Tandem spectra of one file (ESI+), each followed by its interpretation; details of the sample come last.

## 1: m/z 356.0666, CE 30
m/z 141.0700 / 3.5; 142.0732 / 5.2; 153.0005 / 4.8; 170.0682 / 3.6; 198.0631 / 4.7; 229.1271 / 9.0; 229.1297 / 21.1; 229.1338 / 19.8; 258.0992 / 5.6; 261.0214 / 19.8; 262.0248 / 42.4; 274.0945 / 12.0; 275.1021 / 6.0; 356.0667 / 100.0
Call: Small ions: 141.0700 C11H9+.

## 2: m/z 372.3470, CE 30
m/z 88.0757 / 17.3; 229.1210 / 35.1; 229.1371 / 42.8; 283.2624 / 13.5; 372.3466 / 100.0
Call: Best ion formula, uncertain: C22H46NO3+.

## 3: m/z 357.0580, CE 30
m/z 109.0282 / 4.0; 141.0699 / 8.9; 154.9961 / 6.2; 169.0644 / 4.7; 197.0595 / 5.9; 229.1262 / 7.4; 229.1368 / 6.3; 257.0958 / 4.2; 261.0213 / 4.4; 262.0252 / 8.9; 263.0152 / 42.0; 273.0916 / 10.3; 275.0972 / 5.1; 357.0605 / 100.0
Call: Probably not a sample metabolite as such: calcium adduct ion, CaC13H16N3O5Na+. Estimated probability 0.52.

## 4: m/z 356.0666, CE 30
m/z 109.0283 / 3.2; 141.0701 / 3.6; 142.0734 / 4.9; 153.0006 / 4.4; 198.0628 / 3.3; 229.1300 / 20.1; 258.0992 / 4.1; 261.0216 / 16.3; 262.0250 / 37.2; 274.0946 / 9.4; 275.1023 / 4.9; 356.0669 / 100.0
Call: Small ions: 141.0701 C11H9+, 109.0283 C6H5O2+.

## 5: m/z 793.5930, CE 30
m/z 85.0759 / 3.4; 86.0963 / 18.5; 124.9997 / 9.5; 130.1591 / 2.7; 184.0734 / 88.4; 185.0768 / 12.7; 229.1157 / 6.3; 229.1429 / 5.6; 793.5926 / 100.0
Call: Probably PC O-38:6, C46H82NO7P, as [M+H]+. What was isolated is the M+1 isotope of that ion. Estimated probability 0.87.

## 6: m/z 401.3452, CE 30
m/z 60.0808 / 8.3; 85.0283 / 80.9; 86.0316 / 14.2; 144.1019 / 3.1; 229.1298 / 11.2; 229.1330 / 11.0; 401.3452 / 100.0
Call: The ion is C23H46NO4+. Class: Fatty Acyls. What was isolated is the M+1 isotope of that ion. Estimated probability 0.98.

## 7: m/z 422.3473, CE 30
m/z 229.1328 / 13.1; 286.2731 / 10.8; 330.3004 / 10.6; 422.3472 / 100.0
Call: Best ion formula, uncertain: C22H48NO6+. A better scan would help confirm this. Estimated probability 0.83.
Peak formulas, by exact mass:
286.2731: C17H36NO2+
330.3004: C19H40NO3+
422.3472: C22H48NO6+ precursor

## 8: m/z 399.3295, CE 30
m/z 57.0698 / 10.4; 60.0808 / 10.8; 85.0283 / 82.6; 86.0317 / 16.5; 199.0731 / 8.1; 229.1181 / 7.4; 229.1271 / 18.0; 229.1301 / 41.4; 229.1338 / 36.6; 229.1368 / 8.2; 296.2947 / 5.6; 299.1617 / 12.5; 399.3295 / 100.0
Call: Small ions: 85.0283 C4H5O2+, 60.0808 C3H10N+, 57.0698 C4H9+.

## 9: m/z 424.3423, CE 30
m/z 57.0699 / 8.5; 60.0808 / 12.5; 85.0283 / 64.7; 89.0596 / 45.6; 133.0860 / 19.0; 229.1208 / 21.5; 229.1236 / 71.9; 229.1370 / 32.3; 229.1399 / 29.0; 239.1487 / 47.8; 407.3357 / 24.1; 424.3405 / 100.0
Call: Small ions: 133.0860 C6H13O3+, 89.0596 C4H9O2+, 85.0283 C4H5O2+, 60.0808 C3H10N+, 57.0699 C4H9+.

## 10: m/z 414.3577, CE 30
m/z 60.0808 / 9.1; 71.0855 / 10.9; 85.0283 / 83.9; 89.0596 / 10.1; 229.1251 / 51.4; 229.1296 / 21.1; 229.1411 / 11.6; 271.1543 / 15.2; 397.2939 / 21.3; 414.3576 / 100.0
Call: The ion is C24H48NO4+.

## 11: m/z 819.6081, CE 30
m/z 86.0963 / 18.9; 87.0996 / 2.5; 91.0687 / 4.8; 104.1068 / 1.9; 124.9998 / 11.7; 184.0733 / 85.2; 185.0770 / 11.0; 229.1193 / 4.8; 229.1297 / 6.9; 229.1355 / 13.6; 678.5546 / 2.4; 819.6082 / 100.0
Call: Probably PC O-40:7, C48H84NO7P, as [M+H]+. What was isolated is the M+1 isotope of that ion. Estimated probability 0.83.

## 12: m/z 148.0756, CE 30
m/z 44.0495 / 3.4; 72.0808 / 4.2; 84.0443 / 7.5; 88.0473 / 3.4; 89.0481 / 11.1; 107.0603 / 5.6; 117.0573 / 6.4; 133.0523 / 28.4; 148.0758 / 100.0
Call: Tentatively 5-Methoxyindole, COc1ccc2[nH]ccc2c1 or a related isomer (C9H9NO, [M+H]+). Estimated probability 0.55.
Candidates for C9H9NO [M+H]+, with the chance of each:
5-Methoxyindole, COc1ccc2[nH]ccc2c1 (0.22)
6-methoxy-1H-indole, COc1ccc2cc[nH]c2c1 (0.06)
not listed (0.72)
Peak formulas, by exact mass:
44.0495: C2H6N+
84.0443: C4H6NO+
117.0573: C8H7N+•
133.0523: C8H7NO+•
148.0758: C9H10NO+ precursor

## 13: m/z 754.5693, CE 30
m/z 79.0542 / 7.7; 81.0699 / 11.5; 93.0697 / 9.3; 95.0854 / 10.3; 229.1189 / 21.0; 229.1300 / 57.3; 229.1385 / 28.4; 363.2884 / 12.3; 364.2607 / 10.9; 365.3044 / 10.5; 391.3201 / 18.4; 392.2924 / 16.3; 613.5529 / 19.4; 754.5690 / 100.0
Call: Small ions: 95.0854 C7H11+, 93.0697 C7H9+, 81.0699 C6H9+, 79.0542 C6H7+.

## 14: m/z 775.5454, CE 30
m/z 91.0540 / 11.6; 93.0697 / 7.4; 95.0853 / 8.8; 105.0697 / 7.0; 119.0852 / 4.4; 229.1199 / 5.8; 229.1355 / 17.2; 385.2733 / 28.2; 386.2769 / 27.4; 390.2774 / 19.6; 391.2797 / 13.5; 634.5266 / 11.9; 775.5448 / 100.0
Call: Probably PE O-40:8, C45H76NO7P, as [M+H]+. What was isolated is the M+1 isotope of that ion. Estimated probability 0.82.

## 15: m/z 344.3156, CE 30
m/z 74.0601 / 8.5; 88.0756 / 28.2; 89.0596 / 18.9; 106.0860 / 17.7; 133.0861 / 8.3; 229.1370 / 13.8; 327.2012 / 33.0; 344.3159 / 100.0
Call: Likely formula C20H41NO3 ([M+H]+, ion C20H42NO3+). Class: Fatty Acyls. Estimated probability 0.92.
Candidates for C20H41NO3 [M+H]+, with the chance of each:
N,N-bis(2-hydroxyethyl)hexadecanamide, CCCCCCCCCCCCCCCC(=O)N(CCO)CCO (0.21)
2-(2-hydroxyethylamino)ethyl hexadecanoate, CCCCCCCCCCCCCCCC(=O)OCCNCCO (in silico) (0.04)
not listed (0.75)
Peak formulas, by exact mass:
74.0601: C3H8NO+
88.0756: C4H10NO+
106.0860: C4H12NO2+
344.3159: C20H42NO3+ precursor
